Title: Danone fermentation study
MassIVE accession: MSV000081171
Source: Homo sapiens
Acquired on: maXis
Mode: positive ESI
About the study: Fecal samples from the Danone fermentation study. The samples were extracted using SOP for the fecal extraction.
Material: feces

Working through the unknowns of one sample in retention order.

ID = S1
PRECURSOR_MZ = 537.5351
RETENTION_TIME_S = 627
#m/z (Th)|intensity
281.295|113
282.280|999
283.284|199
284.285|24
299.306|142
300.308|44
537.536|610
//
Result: [M+H]+ of C34H68N2O2; a weak lead is N-[2-(hexadecanoylamino)ethyl]hexadecanamide, CCCCCCCCCCCCCCCC(=O)NCCNC(=O)CCCCCCCCCCCCCCC or something close to it.
Annotated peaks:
  281.295 C18H37N2+
  282.280 C18H36NO+
  299.306 C18H39N2O+
  537.536 C34H69N2O2+ precursor
Structure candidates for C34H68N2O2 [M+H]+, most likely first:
  N-[2-(hexadecanoylamino)ethyl]hexadecanamide, CCCCCCCCCCCCCCCC(=O)NCCNC(=O)CCCCCCCCCCCCCCC: 68%
  not listed: 32%

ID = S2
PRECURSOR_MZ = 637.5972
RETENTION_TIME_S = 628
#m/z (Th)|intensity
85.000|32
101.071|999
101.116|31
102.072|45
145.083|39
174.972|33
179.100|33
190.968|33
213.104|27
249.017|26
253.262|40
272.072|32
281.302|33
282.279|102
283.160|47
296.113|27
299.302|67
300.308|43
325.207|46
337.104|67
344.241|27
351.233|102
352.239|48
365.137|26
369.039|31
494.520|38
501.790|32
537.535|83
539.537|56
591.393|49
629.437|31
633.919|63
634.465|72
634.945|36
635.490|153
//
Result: Reads as inorganic or metal-containing ion. A better scan would help confirm this.

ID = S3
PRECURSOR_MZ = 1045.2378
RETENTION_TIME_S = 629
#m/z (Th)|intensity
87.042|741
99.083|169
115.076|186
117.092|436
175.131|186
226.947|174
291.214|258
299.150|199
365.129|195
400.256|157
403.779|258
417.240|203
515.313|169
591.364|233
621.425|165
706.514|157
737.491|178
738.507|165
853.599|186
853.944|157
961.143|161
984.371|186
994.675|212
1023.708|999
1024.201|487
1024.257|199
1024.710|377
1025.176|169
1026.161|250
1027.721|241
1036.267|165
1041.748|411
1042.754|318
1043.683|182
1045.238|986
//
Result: Low-mass fragments fit 117.092 C6H13O2+, 115.076 C6H11O2+.

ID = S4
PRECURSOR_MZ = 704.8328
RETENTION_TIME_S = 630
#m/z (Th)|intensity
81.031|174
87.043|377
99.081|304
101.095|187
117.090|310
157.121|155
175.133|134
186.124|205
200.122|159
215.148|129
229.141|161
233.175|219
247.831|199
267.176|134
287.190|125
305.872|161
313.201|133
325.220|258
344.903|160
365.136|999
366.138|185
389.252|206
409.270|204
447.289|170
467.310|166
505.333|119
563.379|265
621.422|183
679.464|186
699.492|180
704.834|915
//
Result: Low-mass fragments fit 99.081 C6H11O+, 87.043 C4H7O2+.

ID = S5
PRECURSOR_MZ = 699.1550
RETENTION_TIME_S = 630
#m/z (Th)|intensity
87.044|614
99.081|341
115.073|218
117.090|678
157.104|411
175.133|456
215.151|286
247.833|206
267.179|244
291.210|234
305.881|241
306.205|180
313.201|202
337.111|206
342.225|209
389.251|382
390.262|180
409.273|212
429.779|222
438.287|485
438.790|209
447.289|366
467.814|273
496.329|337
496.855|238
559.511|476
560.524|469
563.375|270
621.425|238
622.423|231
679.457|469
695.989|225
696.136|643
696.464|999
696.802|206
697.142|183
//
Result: Low-mass fragments fit 99.081 C6H11O+, 87.044 C4H7O2+.

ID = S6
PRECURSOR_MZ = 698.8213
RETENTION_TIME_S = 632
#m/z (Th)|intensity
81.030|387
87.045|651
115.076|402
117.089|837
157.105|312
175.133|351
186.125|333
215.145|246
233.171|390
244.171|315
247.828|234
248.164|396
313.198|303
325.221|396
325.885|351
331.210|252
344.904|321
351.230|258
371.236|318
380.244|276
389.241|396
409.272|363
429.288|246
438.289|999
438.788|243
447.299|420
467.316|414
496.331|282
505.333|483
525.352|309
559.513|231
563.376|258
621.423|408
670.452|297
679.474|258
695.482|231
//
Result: Low-mass fragments fit 115.076 C6H11O2+, 87.045 C4H7O2+.

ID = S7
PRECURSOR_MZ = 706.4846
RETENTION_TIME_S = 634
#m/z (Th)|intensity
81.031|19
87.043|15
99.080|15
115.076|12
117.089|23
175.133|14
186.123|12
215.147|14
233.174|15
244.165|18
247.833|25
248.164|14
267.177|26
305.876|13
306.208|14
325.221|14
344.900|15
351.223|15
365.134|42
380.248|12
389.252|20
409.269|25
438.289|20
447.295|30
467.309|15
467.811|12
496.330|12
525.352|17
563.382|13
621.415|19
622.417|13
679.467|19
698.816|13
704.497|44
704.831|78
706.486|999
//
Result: Low-mass fragments fit 115.076 C6H11O2+, 87.043 C4H7O2+.

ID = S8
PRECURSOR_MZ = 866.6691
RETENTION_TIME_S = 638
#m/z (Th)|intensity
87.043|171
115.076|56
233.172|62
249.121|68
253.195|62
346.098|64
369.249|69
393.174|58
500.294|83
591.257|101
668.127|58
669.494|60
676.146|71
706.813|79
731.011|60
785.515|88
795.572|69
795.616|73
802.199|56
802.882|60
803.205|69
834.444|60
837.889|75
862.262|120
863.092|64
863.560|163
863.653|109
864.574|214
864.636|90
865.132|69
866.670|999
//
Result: Best ion formula, uncertain: C48H93NNaO10+. Another ion of the same compound would help confirm this.

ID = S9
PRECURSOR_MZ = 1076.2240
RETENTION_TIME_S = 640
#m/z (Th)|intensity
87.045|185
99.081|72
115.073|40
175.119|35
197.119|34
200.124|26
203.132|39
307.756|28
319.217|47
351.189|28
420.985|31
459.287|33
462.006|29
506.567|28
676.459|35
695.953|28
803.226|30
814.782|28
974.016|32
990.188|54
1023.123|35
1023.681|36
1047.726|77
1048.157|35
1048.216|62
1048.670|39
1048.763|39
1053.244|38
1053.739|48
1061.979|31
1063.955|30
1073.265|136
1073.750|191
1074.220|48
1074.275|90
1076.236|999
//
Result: Low-mass fragments fit 99.081 C6H11O+, 87.045 C4H7O2+.

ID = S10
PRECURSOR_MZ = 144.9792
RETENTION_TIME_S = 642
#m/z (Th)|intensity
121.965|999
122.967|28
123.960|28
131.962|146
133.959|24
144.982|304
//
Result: Reads as inorganic or metal-containing ion.

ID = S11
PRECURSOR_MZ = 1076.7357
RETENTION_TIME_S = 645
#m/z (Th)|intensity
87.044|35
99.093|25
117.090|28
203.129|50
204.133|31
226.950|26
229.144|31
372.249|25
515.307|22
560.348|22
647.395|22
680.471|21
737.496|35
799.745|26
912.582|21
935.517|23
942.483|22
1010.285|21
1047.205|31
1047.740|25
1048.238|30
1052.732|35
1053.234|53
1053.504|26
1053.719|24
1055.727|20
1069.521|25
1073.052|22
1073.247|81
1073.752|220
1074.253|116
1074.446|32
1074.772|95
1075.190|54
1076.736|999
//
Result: Best ion formula, uncertain: C59H102N3O14+.

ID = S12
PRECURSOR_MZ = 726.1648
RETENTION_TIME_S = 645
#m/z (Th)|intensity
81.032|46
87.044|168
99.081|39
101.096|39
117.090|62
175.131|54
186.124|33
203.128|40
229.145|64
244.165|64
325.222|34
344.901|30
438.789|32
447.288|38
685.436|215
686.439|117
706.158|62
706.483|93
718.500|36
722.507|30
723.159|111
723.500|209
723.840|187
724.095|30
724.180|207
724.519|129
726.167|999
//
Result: Neutral losses: HF to 706.158. Low-mass fragments fit 101.096 C6H13O+, 99.081 C6H11O+, 87.044 C4H7O2+.

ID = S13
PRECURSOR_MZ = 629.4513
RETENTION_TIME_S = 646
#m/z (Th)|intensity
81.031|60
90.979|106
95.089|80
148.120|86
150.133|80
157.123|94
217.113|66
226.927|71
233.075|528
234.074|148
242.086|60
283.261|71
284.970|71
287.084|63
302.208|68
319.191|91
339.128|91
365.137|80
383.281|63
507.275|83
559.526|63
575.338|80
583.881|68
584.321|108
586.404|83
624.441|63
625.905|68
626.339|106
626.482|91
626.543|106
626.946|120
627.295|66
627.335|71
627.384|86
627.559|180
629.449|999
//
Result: Best ion formula, uncertain: C37H61N2O6+. A better scan would help confirm this.

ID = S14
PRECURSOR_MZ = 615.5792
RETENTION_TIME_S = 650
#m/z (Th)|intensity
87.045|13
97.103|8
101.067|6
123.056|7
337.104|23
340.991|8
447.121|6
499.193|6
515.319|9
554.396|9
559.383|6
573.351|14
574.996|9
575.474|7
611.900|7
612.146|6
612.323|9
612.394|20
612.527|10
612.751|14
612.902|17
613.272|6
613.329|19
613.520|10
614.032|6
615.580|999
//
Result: Best ion formula, uncertain: C38H76N2NaO2+. Another ion of the same compound would help confirm this.

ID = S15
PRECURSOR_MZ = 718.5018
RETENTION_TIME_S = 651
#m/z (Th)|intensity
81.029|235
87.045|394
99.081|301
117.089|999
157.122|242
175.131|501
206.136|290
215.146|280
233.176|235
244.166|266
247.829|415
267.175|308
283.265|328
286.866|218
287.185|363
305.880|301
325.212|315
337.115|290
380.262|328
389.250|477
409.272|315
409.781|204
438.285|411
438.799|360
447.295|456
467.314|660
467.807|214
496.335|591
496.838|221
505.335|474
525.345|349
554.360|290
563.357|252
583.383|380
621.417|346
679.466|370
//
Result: Low-mass fragments fit 99.081 C6H11O+, 87.045 C4H7O2+.

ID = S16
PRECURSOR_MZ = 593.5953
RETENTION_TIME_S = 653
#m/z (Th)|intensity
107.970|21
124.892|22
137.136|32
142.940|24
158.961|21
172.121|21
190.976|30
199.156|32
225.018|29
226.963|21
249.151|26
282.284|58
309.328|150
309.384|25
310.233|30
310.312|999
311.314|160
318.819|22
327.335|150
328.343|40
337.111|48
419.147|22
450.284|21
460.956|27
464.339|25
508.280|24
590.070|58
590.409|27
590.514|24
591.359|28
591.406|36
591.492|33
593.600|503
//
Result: [M+H]+ of C38H76N2O2; a weak lead is CCCCCCCCCCCCCCCCCC(=O)NCCNC(=O)CCCCCCCCCCCCCCCCC or something close to it. A better scan would help confirm this.
Annotated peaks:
  309.328 C20H41N2+
  310.312 C20H40NO+
  593.600 C38H77N2O2+ precursor
Structure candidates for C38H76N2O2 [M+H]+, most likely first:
  CCCCCCCCCCCCCCCCCC(=O)NCCNC(=O)CCCCCCCCCCCCCCCCC: 66%
  CC(C)CCCCCCCCCCCCCCC(=O)NCCNC(=O)CCCCCCCCCCCCCCC(C)C: 5%
  not listed: 29%
